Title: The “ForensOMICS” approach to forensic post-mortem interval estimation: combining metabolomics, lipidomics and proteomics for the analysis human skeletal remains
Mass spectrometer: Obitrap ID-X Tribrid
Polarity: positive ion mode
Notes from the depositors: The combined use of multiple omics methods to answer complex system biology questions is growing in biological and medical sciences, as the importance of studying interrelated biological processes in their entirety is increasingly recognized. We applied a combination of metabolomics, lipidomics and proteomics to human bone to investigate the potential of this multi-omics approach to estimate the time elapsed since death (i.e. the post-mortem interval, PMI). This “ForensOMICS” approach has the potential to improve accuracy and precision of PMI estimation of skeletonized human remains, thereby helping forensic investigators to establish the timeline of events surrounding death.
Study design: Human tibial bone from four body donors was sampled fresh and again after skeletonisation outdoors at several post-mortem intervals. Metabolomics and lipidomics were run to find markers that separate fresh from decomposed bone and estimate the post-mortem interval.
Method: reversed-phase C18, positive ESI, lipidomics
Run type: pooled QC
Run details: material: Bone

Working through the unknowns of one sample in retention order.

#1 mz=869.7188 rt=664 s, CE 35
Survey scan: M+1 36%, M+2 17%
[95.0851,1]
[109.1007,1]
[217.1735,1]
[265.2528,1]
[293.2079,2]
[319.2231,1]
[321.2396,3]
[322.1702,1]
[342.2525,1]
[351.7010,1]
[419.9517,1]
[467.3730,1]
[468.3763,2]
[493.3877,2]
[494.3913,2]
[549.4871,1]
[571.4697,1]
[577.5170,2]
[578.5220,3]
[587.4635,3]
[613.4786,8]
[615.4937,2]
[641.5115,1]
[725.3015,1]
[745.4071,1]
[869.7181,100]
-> Ion formula probably C53H98NaO7+.
Annotated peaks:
  m/z 869.7181 precursor
  m/z 641.5115 C39H70NaO5+
  m/z 615.4937 C37H68NaO5+
  m/z 613.4786 C37H66NaO5+
  m/z 549.4871 C35H65O4+
  m/z 493.3877 C30H53O5+
  m/z 467.3730 C28H51O5+
  m/z 321.2396 C18H34NaO3+
  m/z 319.2231 C18H32NaO3+
  m/z 293.2079 C16H30NaO3+
  m/z 265.2528 C18H33O+
  m/z 109.1007 C8H13+
  m/z 95.0851 C7H11+

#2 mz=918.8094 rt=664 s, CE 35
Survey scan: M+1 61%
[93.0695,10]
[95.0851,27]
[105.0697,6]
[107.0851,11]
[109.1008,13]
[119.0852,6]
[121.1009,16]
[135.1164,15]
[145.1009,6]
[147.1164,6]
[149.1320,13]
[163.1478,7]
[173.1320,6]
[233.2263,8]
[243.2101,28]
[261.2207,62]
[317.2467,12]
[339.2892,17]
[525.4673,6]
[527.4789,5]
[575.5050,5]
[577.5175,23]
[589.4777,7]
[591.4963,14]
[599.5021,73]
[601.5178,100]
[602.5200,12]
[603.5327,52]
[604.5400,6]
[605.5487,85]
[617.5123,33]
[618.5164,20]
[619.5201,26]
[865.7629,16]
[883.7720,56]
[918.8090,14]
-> Ion formula probably C57H108NO7+.
Annotated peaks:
  m/z 918.8090 precursor
  m/z 883.7720 C57H103O6+ loss of H2O + NH3
  m/z 865.7629 C57H101O5+ loss of 2 H2O + NH3
  m/z 617.5123 C39H69O5+
  m/z 605.5487 C39H73O4+
  m/z 603.5327 C39H71O4+
  m/z 601.5178 C39H69O4+
  m/z 591.4963 C37H67O5+
  m/z 577.5175 C37H69O4+
  m/z 527.4789 C36H63O2+
  m/z 339.2892 C21H39O3+
  m/z 317.2467 C21H33O2+
  m/z 261.2207 C18H29O+
  m/z 243.2101 C18H27+
  m/z 233.2263 C17H29+
  m/z 173.1320 C13H17+
  m/z 163.1478 C12H19+
  m/z 149.1320 C11H17+
  m/z 147.1164 C11H15+
  m/z 145.1009 C11H13+
  m/z 135.1164 C10H15+
  m/z 121.1009 C9H13+
  m/z 119.0852 C9H11+
  m/z 109.1008 C8H13+
  m/z 107.0851 C8H11+
  m/z 105.0697 C8H9+
  m/z 95.0851 C7H11+
  m/z 93.0695 C7H9+

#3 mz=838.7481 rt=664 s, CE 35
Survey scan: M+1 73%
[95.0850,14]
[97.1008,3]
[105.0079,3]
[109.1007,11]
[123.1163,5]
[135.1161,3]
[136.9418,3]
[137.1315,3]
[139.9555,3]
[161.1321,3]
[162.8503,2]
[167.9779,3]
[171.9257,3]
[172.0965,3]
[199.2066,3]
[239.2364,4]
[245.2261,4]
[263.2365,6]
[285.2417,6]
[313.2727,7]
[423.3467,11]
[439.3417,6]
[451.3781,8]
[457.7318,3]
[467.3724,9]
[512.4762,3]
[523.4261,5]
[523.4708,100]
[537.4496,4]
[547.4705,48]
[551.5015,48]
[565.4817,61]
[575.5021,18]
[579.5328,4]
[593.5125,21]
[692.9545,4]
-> Ion formula probably C51H100NO7+.
Annotated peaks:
  m/z 593.5125 C37H69O5+
  m/z 579.5328 C37H71O4+
  m/z 565.4817 C35H65O5+
  m/z 551.5015 C35H67O4+
  m/z 523.4708 C33H63O4+
  m/z 467.3724 C28H51O5+
  m/z 451.3781 C28H51O4+
  m/z 439.3417 C26H47O5+
  m/z 423.3467 C26H47O4+
  m/z 313.2727 C19H37O3+
  m/z 285.2417 C17H33O3+
  m/z 263.2365 C18H31O+
  m/z 123.1163 C9H15+
  m/z 109.1007 C8H13+
  m/z 95.0850 C7H11+

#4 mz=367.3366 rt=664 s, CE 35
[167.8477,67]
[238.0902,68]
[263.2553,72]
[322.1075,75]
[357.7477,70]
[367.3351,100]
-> Ion formula probably C27H43+. This scan alone may not settle the call. Much of the strong signal is not assigned to this ion.

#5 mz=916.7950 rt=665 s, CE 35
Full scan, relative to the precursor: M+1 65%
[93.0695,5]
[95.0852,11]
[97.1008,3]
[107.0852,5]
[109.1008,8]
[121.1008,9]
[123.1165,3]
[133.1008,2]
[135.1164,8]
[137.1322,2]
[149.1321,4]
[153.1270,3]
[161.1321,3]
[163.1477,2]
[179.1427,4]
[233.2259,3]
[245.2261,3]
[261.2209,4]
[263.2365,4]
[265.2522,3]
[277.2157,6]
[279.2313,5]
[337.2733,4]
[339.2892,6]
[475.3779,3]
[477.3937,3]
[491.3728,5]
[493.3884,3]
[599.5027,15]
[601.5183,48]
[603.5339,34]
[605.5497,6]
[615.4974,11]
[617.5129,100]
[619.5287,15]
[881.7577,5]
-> Ion formula probably C57H106NO7+.
Annotated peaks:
  m/z 881.7577 C57H101O6+ loss of H2O + NH3
  m/z 619.5287 C39H71O5+
  m/z 617.5129 C39H69O5+
  m/z 615.4974 C39H67O5+
  m/z 605.5497 C39H73O4+
  m/z 603.5339 C39H71O4+
  m/z 601.5183 C39H69O4+
  m/z 599.5027 C39H67O4+
  m/z 491.3728 C30H51O5+
  m/z 339.2892 C21H39O3+
  m/z 279.2313 C18H31O2+
  m/z 277.2157 C18H29O2+
  m/z 149.1321 C11H17+
  m/z 135.1164 C10H15+
  m/z 121.1008 C9H13+
  m/z 109.1008 C8H13+
  m/z 107.0852 C8H11+
  m/z 95.0852 C7H11+
  m/z 93.0695 C7H9+

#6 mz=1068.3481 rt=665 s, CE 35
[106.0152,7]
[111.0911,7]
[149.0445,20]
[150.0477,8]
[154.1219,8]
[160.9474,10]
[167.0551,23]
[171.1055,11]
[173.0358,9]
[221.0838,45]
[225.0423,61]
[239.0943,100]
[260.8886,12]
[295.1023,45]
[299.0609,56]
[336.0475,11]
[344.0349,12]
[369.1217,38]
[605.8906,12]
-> Likely siloxane background ion.

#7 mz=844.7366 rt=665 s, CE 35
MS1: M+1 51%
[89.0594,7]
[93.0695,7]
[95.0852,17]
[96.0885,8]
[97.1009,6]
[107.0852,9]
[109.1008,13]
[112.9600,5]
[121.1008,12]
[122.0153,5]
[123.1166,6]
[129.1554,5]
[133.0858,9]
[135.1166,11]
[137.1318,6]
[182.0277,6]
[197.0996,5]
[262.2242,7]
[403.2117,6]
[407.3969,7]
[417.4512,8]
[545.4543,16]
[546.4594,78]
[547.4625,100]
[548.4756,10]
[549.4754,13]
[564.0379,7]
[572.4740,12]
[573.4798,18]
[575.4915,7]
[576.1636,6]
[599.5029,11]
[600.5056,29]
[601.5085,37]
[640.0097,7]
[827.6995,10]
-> Ion formula C53H98NO6+; adduct and structure open.

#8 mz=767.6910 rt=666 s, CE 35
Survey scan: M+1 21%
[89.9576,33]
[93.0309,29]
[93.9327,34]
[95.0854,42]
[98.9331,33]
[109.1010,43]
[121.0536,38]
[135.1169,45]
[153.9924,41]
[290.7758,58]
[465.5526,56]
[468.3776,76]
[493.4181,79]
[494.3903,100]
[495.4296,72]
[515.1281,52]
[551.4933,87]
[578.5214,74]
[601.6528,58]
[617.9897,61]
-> Ion formula probably C47H92NO6+. What was isolated is the M+1 isotope of that ion.

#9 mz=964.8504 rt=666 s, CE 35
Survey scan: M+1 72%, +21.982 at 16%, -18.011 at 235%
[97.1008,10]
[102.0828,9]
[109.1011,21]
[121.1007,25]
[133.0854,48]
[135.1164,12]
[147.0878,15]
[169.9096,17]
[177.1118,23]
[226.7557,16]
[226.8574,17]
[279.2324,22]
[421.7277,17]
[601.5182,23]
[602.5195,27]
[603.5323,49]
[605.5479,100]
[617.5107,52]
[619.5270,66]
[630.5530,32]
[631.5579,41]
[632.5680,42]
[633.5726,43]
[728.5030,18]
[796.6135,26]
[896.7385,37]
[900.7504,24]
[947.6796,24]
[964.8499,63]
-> Small ions: 135.1164 C10H15+, 133.0854 C6H13O3+, 121.1007 C9H13+, 109.1011 C8H13+, 97.1008 C7H13+.

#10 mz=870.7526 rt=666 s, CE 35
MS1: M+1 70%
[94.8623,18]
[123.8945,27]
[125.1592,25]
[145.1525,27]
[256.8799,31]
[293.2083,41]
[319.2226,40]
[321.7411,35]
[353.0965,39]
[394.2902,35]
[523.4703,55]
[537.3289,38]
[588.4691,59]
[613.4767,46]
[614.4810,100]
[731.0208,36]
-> Ion formula probably C55H100NO6+.

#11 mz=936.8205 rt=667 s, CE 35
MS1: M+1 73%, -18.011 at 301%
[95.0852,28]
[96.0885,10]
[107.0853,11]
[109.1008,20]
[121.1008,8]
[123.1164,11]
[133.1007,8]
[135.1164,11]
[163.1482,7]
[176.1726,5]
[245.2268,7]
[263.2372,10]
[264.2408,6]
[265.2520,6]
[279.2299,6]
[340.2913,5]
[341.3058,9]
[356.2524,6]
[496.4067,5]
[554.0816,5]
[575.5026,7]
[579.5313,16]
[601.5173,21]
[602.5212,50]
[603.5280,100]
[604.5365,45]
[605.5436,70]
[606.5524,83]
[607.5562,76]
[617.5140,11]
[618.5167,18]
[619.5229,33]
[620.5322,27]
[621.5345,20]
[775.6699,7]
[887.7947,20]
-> Ion formula probably C57H110NO8+.

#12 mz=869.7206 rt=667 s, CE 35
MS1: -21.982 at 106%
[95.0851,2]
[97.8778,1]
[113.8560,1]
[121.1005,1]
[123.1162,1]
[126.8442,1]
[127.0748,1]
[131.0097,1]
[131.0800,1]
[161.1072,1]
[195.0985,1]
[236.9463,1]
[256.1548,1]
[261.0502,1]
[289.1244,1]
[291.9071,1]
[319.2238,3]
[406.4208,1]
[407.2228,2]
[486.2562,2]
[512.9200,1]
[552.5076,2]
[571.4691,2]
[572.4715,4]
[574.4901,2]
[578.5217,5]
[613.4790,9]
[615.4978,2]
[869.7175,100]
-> Ion formula probably C53H98NaO7+.
Annotated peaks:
  m/z 869.7175 precursor
  m/z 615.4978 C39H67O5+
  m/z 613.4790 C37H66NaO5+
  m/z 319.2238 C18H32NaO3+
  m/z 289.1244 C11H22NaO7+
  m/z 195.0985 C9H16NaO3+
  m/z 131.0097 C6H4NaO2+
  m/z 127.0748 C7H11O2+
  m/z 123.1162 C9H15+
  m/z 121.1005 C9H13+
  m/z 95.0851 C7H11+

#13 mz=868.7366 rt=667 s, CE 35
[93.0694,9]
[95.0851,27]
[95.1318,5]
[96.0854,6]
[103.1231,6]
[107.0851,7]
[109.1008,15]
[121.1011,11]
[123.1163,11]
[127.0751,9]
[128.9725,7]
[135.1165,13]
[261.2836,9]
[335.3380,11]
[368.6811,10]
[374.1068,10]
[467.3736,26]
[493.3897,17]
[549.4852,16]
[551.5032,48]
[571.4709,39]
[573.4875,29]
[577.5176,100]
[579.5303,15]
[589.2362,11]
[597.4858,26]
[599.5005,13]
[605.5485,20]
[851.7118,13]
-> Ion formula probably C55H98NO6+.
Annotated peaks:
  m/z 851.7118 C55H95O6+ loss of NH3
  m/z 605.5485 C39H73O4+
  m/z 599.5005 C39H67O4+
  m/z 597.4858 C39H65O4+
  m/z 577.5176 C37H69O4+
  m/z 573.4875 C37H65O4+
  m/z 571.4709 C37H63O4+
  m/z 551.5032 C35H67O4+
  m/z 549.4852 C35H65O4+
  m/z 493.3897 C33H51NO2+•
  m/z 467.3736 C31H49NO2+•
  m/z 135.1165 C10H15+
  m/z 127.0751 C7H11O2+
  m/z 123.1163 C9H15+
  m/z 121.1011 C9H13+
  m/z 109.1008 C8H13+
  m/z 107.0851 C8H11+
  m/z 95.0851 C7H11+
  m/z 93.0694 C7H9+

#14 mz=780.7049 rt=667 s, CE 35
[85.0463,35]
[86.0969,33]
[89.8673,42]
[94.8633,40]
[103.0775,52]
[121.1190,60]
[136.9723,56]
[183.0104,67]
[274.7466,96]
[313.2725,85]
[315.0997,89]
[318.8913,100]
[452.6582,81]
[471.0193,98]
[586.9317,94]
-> Ion formula probably C48H94NO6+. This scan alone may not settle the call. Much of the strong signal is not assigned to this ion.

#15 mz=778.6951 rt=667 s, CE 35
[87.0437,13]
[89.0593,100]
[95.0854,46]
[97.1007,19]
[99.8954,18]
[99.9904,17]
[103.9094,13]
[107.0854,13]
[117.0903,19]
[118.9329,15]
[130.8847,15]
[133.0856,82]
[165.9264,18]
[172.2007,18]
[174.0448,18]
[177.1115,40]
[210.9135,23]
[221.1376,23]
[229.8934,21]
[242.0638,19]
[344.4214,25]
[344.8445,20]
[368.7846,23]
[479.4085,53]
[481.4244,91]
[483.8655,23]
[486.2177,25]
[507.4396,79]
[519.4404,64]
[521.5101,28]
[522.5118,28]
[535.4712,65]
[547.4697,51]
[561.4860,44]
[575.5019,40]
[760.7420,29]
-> Small ions: 133.0856 C6H13O3+, 117.0903 C6H13O2+, 107.0854 C8H11+, 97.1007 C7H13+, 95.0854 C7H11+, 89.0593 C4H9O2+, 87.0437 C4H7O2+. The spectrum may be mixed.

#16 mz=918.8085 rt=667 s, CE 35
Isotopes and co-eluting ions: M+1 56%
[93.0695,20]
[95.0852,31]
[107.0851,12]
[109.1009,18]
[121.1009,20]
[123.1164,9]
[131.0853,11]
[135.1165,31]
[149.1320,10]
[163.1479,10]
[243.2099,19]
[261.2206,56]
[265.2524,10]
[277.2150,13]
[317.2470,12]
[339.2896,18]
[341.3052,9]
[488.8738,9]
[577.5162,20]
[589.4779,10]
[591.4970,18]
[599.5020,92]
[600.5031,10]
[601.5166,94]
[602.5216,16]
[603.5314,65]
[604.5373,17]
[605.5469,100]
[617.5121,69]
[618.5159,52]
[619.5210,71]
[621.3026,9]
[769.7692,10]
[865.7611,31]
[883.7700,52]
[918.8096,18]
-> Ion formula probably C57H108NO7+.
Annotated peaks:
  m/z 918.8096 precursor
  m/z 883.7700 C57H103O6+ loss of H2O + NH3
  m/z 865.7611 C57H101O5+ loss of 2 H2O + NH3
  m/z 617.5121 C39H69O5+
  m/z 605.5469 C39H73O4+
  m/z 603.5314 C39H71O4+
  m/z 601.5166 C39H69O4+
  m/z 591.4970 C37H67O5+
  m/z 577.5162 C37H69O4+
  m/z 341.3052 C21H41O3+
  m/z 339.2896 C21H39O3+
  m/z 317.2470 C21H33O2+
  m/z 277.2150 C18H29O2+
  m/z 265.2524 C18H33O+
  m/z 261.2206 C18H29O+
  m/z 243.2099 C18H27+
  m/z 163.1479 C12H19+
  m/z 149.1320 C11H17+
  m/z 135.1165 C10H15+
  m/z 131.0853 C10H11+
  m/z 123.1164 C9H15+
  m/z 121.1009 C9H13+
  m/z 109.1009 C8H13+
  m/z 107.0851 C8H11+
  m/z 95.0852 C7H11+
  m/z 93.0695 C7H9+
